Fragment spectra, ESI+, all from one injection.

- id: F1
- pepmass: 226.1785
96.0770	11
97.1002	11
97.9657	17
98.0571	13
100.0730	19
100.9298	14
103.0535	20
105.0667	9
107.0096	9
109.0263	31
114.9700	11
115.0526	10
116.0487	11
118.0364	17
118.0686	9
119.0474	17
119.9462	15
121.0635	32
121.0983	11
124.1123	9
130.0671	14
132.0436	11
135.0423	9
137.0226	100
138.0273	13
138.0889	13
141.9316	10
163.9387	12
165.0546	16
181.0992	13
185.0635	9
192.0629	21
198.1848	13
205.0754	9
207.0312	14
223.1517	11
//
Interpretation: Tentative composition C13H24NO2+. A better scan would help confirm this. Much of the strong signal is not assigned to this ion. Observed at 407 s.

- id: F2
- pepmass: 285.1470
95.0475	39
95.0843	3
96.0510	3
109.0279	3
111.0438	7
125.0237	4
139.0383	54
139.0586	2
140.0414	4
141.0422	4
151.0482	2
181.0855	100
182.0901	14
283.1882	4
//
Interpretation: Tentative composition C18H21O3+. A better scan would help confirm this. Observed at 510 s.
Peak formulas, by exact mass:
95.0475: C6H7O+
111.0438: C6H7O2+
125.0237: C6H5O3+
139.0383: C7H7O3+
181.0855: C10H13O3+

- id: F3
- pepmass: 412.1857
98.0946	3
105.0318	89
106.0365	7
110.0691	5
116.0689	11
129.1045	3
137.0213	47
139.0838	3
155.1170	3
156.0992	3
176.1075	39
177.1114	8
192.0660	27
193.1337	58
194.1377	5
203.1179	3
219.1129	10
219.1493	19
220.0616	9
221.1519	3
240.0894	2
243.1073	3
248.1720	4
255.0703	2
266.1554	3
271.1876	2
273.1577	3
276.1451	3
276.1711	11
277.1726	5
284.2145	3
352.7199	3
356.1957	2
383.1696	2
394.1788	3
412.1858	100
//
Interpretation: Likely formula C22H25N3O5 ([M+H]+, ion C22H26N3O5+). Observed at 416 s.
Peak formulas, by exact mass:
105.0318: C7H5O+
110.0691: C5H8N3+
116.0689: C5H10NO2+
137.0213: C7H5O3+
193.1337: C11H17N2O+
219.1493: C13H19N2O+
248.1720: C14H22N3O+
412.1858: C22H26N3O5+ precursor
Ranked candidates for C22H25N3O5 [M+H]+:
CC1OC(c2cccc(O)c2O)=NC1C(=O)NCCCCNC(=O)c1ccccc1 (in silico): 0.22
none of these: 0.78

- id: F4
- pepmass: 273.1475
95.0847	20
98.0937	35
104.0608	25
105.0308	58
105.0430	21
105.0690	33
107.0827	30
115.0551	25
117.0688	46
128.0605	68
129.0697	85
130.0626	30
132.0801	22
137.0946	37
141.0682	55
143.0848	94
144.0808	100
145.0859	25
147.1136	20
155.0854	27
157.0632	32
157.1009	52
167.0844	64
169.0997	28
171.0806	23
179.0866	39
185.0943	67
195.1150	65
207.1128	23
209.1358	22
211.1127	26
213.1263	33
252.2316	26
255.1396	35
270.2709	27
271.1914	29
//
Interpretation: Tentative composition C17H21O3+. Observed at 446 s.
Peak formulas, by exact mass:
95.0847: C7H11+
105.0308: C7H5O+
105.0690: C8H9+
107.0827: C8H11+
117.0688: C9H9+
129.0697: C10H9+
137.0946: C9H13O+
141.0682: C11H9+
143.0848: C11H11+
147.1136: C11H15+
155.0854: C12H11+
157.0632: C11H9O+
157.1009: C12H13+
167.0844: C13H11+
169.0997: C13H13+
171.0806: C12H11O+
185.0943: C13H13O+ loss of C4H8O2
195.1150: C15H15+ loss of C2H6O3
207.1128: C16H15+ loss of CH6O3
213.1263: C15H17O+ loss of C2H4O2

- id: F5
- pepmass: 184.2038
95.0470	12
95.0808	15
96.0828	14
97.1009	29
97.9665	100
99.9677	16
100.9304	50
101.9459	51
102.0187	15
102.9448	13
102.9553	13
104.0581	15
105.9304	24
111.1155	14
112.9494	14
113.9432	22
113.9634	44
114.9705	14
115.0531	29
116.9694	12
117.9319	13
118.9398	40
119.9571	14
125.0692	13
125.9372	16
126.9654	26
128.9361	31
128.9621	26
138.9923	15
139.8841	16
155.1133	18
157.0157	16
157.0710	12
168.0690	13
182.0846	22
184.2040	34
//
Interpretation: By mass alone: 111.1155 C8H15+, 97.1009 C7H13+. No formula scored well. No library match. Observed at 466 s.

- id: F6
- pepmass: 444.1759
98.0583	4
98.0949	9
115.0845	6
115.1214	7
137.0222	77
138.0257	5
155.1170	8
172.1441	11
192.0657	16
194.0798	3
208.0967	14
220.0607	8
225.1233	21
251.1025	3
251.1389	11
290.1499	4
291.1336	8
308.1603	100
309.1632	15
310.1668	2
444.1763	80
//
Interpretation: [M+H]+ of C22H25N3O7, probably Photobactin, CC1OC(c2cccc(O)c2O)=NC1C(=O)NCCCCNC(=O)c1cccc(O)c1O. Observed at 405 s.
Peak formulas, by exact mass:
98.0949: C6H12N+
115.0845: C5H11N2O+
115.1214: C6H15N2+
137.0222: C7H5O3+ (piece *C(=O)c1cccc(O)c1O)
155.1170: C8H15N2O+
208.0967: C11H14NO3+ (piece *CCCCNC(=O)c1cccc(O)c1O)
444.1763: C22H26N3O7+ precursor
Ranked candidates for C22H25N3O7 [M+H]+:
Photobactin, CC1OC(c2cccc(O)c2O)=NC1C(=O)NCCCCNC(=O)c1cccc(O)c1O: 0.76
none of these: 0.24

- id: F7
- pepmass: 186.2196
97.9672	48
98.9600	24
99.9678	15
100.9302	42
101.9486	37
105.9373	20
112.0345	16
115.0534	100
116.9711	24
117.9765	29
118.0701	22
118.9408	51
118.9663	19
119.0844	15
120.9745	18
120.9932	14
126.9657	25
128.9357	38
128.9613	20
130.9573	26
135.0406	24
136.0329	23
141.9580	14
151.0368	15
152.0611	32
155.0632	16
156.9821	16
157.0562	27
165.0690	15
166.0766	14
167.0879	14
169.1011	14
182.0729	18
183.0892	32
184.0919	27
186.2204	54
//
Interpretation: Tentative composition C12H28N+. A better scan would help confirm this. Much of the strong signal is not assigned to this ion. Observed at 504 s.

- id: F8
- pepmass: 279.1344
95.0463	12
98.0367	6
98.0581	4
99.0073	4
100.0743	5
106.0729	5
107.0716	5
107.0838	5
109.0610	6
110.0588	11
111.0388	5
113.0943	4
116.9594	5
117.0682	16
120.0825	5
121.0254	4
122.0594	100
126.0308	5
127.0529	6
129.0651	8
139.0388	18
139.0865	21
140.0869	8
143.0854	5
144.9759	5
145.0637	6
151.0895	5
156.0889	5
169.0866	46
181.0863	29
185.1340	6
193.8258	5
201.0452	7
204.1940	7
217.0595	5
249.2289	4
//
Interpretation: Tentative formulas, best first: C14H19N2O4+ (score 0.11, explains 77%). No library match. Observed at 492 s.

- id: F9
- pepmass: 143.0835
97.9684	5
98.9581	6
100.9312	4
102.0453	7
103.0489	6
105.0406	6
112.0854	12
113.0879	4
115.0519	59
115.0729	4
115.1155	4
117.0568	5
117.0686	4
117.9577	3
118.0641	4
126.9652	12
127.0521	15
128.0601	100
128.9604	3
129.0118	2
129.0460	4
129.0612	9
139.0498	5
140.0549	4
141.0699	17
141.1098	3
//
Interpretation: Mass differences fit C2H4 to 115.0519. Tentative formulas, best first: C11H11+ (score 0.74, explains 47%). If C11H11+: assigned ions: 127.0521 C10H7+, 117.0686 C9H9+, 115.0519 C9H7+. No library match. Observed at 489 s.

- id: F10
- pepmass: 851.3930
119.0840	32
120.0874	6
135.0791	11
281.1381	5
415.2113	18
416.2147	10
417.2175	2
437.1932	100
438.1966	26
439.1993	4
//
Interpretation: Tentative composition C48H60NaO12+. Observed at 528 s.
Peak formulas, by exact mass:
119.0840: C9H11+
135.0791: C9H11O+
281.1381: C15H21O5+

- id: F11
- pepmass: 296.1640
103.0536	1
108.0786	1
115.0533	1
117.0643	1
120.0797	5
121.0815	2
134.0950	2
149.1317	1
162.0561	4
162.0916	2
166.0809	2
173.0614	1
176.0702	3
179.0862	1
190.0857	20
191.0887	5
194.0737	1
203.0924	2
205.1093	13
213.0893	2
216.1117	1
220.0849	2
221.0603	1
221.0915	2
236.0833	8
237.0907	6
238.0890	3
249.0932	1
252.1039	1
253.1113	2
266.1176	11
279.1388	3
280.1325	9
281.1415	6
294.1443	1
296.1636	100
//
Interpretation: Tentative composition C19H22NO2+. Observed at 515 s.
Peak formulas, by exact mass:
103.0536: C8H7+
108.0786: C7H10N+
115.0533: C9H7+
120.0797: C8H10N+
134.0950: C9H12N+
149.1317: C11H17+
162.0916: C10H12NO+
176.0702: C10H10NO2+
190.0857: C11H12NO2+
213.0893: C14H13O2+ loss of C5H9N
221.0915: C16H13O+ loss of C3H9NO
237.0907: C16H13O2+ loss of C3H9N
266.1176: C17H16NO2+ loss of C2H6
280.1325: C18H18NO2+ loss of CH4
296.1636: C19H22NO2+ precursor

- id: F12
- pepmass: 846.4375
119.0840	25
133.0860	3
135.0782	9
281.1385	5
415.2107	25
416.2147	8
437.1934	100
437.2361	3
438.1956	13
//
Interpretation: Tentative composition C48H64NO12+. Another ion of the same compound would help confirm this. Observed at 533 s.
Peak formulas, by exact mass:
119.0840: C9H11+
135.0782: C9H11O+

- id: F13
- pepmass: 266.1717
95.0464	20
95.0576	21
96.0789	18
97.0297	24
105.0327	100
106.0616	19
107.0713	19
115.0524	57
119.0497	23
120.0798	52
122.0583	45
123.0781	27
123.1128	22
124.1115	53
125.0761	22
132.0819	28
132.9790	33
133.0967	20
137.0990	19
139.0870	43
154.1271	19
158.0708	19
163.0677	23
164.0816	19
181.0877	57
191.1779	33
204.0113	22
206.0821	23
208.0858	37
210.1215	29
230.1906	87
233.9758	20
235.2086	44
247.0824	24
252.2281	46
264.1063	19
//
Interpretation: Tentative composition C15H24NO3+. This spectrum alone may not be enough to confirm it. Observed at 408 s.

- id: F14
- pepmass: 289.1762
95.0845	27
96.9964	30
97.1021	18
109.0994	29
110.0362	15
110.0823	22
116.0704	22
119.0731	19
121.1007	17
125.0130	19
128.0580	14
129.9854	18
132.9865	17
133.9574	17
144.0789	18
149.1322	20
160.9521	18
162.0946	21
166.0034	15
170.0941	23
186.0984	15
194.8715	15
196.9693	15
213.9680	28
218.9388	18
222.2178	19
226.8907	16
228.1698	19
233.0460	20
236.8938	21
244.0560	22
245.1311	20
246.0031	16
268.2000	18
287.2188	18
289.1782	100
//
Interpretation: Composition C16H26NaO3+; not identified further. Another ion of the same compound would help confirm this. Much of the strong signal is not assigned to this ion. Observed at 566 s.

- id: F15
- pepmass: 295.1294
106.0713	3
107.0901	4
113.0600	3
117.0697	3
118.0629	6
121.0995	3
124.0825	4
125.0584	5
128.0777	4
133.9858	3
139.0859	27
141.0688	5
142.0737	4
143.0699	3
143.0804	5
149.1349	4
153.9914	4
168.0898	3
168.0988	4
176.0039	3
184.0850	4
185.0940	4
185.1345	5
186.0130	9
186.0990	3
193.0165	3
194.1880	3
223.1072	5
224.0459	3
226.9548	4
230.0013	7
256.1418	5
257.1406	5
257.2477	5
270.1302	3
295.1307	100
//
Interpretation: Composition C17H20NaO3+; not identified further. Another ion of the same compound would help confirm this. Observed at 444 s.

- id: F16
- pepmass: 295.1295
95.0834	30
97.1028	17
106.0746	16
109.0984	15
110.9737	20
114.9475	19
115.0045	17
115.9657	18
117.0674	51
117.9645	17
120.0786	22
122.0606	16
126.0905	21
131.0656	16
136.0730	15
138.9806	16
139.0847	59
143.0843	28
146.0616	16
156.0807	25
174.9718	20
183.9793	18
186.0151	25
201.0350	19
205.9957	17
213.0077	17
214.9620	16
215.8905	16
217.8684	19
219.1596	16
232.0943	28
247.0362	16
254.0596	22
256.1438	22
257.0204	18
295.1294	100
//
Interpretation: Tentative composition C17H20NaO3+. Another ion of the same compound would help confirm this. Much of the strong signal is not assigned to this ion. Observed at 478 s.

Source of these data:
Organism: Photorhabdus
Instrument: impact
Preparation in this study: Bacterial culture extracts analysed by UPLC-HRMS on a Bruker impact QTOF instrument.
Data set: Xenorhabdus Photorhabdus GoetheUni
Repository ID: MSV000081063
